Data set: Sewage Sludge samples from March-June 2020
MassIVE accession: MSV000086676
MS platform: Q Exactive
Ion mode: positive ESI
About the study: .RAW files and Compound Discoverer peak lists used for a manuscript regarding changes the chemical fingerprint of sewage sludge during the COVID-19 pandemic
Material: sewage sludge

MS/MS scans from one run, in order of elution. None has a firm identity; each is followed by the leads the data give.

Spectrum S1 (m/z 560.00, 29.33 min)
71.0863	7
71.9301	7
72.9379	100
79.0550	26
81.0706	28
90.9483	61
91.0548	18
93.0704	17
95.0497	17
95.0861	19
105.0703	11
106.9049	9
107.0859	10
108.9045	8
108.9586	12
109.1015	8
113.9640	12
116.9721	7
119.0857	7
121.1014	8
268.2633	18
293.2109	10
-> Reads as inorganic or metal-containing ion. This scan alone may not settle the call. (p = 0.78)

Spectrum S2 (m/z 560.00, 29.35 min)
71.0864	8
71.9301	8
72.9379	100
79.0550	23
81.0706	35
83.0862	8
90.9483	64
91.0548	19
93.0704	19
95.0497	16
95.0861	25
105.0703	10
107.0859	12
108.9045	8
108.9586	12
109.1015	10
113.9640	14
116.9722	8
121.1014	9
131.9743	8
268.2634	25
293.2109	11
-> Reads as inorganic or metal-containing ion. This scan alone may not settle the call. (p = 0.78)

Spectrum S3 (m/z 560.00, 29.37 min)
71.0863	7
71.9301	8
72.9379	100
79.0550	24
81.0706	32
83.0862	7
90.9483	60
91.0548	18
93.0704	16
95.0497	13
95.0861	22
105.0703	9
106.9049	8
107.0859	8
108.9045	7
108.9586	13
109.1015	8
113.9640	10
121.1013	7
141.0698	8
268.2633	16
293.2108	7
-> Reads as inorganic or metal-containing ion. This scan alone may not settle the call. (p = 0.78)

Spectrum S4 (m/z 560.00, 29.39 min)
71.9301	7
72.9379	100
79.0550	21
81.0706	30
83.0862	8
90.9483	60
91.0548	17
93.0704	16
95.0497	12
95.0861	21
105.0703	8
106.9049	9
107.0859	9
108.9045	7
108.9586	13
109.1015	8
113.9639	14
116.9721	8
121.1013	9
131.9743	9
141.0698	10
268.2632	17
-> Reads as inorganic or metal-containing ion. This scan alone may not settle the call. (p = 0.78)

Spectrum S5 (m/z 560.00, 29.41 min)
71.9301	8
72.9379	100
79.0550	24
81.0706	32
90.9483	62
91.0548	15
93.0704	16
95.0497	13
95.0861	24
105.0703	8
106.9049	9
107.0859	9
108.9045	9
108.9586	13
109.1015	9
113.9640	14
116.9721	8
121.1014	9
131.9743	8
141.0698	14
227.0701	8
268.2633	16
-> Reads as inorganic or metal-containing ion. This scan alone may not settle the call. (p = 0.78)

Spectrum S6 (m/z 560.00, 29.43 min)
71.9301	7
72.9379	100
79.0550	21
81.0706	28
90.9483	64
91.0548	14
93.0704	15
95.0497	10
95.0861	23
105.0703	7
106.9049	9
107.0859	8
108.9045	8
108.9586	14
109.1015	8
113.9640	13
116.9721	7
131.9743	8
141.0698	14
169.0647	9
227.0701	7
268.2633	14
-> Reads as inorganic or metal-containing ion. This scan alone may not settle the call. (p = 0.78)

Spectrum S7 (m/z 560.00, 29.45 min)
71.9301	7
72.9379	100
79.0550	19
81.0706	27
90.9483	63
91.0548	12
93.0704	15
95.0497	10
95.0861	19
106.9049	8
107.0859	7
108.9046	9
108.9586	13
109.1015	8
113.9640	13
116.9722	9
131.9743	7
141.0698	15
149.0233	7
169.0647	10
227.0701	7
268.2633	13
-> Reads as inorganic or metal-containing ion. This scan alone may not settle the call. (p = 0.78)

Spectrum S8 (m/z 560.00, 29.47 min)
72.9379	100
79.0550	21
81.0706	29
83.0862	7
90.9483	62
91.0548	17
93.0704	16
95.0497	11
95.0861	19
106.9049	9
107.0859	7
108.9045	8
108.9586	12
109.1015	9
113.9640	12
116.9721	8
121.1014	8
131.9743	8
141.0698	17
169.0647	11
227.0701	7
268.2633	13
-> Reads as inorganic or metal-containing ion. This scan alone may not settle the call. (p = 0.78)

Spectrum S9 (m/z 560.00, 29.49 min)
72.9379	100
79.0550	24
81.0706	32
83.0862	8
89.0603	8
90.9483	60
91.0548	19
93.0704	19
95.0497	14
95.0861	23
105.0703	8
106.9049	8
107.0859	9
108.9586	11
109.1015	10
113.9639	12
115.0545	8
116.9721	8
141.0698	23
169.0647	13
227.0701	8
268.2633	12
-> Reads as inorganic or metal-containing ion. This scan alone may not settle the call. (p = 0.78)

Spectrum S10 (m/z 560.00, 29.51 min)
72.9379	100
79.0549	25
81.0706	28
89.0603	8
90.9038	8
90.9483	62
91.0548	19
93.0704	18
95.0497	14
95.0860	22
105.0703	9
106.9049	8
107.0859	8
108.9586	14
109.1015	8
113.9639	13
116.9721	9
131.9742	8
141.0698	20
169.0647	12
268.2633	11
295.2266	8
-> Reads as inorganic or metal-containing ion. This scan alone may not settle the call. (p = 0.78)

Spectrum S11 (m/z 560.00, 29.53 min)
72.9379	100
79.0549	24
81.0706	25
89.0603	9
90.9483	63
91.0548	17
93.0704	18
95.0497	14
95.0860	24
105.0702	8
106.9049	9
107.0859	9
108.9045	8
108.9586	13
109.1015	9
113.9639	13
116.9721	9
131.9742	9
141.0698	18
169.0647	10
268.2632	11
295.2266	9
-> Reads as inorganic or metal-containing ion. This scan alone may not settle the call. (p = 0.78)

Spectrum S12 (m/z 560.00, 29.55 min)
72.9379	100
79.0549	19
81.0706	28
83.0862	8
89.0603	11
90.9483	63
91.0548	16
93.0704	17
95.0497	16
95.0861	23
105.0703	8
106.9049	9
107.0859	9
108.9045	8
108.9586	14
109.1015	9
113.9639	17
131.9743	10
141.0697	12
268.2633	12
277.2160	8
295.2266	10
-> Reads as inorganic or metal-containing ion. This scan alone may not settle the call. (p = 0.78)

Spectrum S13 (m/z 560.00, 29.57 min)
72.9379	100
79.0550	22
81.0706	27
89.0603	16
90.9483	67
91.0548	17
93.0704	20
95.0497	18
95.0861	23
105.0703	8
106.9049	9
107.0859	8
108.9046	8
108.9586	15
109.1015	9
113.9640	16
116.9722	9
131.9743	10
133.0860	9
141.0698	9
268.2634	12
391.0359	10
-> Reads as inorganic or metal-containing ion. This scan alone may not settle the call. (p = 0.78)

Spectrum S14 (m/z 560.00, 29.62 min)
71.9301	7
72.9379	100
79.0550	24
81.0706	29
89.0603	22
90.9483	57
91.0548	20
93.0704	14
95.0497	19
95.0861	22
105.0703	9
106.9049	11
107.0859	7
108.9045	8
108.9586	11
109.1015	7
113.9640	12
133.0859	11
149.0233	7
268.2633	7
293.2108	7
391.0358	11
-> Reads as inorganic or metal-containing ion. This scan alone may not settle the call. (p = 0.78)

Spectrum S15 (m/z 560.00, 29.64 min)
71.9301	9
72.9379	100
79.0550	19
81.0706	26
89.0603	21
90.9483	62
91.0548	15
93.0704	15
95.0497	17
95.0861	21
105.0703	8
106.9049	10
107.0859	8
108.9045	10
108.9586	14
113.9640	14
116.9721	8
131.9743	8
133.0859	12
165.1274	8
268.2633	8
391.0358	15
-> Reads as inorganic or metal-containing ion. This scan alone may not settle the call. (p = 0.78)

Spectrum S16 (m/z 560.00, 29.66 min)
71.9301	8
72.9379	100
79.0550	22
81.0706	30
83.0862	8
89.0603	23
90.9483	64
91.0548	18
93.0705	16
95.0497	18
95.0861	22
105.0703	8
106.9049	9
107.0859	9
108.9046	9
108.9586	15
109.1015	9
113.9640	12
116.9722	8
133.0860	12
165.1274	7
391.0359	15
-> Reads as inorganic or metal-containing ion. This scan alone may not settle the call. (p = 0.78)

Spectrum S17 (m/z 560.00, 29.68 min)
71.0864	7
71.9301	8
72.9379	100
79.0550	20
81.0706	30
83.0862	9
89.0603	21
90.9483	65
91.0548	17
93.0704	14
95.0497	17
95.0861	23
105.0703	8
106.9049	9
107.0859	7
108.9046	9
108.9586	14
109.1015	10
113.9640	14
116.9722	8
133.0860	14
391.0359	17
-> Reads as inorganic or metal-containing ion. This scan alone may not settle the call. (p = 0.78)

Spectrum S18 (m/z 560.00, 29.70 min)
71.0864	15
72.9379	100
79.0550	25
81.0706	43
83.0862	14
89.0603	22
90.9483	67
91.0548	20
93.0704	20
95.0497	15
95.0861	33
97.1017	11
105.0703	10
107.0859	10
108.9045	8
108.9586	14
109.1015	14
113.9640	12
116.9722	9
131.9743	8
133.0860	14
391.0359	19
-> Reads as inorganic or metal-containing ion. This scan alone may not settle the call. (p = 0.78)

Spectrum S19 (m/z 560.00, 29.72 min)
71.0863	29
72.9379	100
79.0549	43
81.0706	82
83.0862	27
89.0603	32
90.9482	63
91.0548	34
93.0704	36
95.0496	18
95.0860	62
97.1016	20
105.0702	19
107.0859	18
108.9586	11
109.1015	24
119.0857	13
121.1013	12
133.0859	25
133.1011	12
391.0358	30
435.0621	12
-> Reads as inorganic or metal-containing ion. This scan alone may not settle the call. (p = 0.78)

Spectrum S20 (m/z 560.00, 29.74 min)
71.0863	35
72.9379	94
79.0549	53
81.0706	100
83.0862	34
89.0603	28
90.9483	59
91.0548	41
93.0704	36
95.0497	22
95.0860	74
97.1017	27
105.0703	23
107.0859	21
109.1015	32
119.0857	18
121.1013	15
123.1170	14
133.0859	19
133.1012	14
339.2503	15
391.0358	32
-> Reads as inorganic or metal-containing ion. This scan alone may not settle the call. (p = 0.78)

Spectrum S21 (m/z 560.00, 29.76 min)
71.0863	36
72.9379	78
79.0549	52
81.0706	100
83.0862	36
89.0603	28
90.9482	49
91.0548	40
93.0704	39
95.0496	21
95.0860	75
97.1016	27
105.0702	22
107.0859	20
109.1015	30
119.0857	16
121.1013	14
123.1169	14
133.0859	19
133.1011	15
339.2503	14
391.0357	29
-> Reads as inorganic or metal-containing ion. This scan alone may not settle the call. (p = 0.78)

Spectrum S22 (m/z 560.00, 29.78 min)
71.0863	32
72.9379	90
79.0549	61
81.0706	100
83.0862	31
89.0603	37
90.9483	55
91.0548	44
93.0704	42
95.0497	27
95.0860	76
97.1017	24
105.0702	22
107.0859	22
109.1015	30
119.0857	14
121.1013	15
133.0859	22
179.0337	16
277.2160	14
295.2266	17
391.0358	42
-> Reads as inorganic or metal-containing ion. This scan alone may not settle the call. (p = 0.78)
